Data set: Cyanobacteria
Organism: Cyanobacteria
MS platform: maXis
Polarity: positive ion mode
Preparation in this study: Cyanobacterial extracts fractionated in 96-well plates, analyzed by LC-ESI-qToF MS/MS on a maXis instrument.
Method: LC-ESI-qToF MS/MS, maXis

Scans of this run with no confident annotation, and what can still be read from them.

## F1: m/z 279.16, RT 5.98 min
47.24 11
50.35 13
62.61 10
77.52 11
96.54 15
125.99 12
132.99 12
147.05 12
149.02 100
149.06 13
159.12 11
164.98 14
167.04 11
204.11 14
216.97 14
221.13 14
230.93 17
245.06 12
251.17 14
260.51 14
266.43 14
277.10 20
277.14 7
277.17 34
Tentative composition C16H23O4+. This scan alone may not settle the call.

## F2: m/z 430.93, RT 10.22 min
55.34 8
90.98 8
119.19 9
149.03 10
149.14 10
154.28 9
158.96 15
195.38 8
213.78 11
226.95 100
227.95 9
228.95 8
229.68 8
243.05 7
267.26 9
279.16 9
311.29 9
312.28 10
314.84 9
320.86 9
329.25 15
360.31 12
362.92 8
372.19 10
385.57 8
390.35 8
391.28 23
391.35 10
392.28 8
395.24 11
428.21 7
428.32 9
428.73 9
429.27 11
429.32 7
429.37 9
Likely inorganic or metal-containing ion. This scan alone may not settle the call. (p = 0.66)

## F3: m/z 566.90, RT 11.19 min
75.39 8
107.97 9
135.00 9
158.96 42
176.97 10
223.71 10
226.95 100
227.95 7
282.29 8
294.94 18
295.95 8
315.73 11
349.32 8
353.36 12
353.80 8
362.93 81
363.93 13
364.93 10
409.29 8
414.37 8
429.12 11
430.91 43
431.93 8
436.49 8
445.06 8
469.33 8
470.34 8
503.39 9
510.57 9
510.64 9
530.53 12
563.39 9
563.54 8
Likely inorganic or metal-containing ion. This scan alone may not settle the call. (p = 0.70)

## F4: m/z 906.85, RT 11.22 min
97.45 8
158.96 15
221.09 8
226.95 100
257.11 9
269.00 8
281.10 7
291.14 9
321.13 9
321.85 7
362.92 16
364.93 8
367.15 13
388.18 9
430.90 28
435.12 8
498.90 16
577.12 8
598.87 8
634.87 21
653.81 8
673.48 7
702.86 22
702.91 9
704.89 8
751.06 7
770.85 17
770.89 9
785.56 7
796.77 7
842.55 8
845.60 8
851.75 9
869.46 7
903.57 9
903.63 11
Tentative composition C57H112NO6+. This scan alone may not settle the call.

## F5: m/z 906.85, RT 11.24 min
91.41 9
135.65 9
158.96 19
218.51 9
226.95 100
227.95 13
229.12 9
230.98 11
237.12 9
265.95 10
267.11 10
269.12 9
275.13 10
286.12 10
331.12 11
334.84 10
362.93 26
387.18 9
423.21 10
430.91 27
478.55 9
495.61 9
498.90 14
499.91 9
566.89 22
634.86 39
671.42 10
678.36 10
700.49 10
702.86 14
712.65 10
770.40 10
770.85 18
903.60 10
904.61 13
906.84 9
Tentative composition C57H112NO6+. This scan alone may not settle the call.
